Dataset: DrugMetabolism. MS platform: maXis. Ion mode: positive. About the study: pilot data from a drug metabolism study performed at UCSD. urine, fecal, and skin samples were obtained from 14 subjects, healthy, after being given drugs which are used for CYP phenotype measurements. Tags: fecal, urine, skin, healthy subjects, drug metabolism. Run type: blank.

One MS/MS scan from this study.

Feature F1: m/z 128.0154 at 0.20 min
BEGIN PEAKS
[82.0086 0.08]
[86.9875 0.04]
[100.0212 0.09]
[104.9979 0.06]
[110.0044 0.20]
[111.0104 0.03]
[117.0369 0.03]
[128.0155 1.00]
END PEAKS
C5H6NOS+; most likely C5H5NOS as [M+H]+. No structure assigned. (p = 0.86).
Ranked candidates for C5H5NOS [M+H]+: Pyrithione, On1ccccc1=S 22% | C1=CSC2OC2C=N1 (in silico) 5% | 3-hydroxy-1H-pyridine-4-thione, Oc1c[nH]ccc1=S 3% | none of these 70%
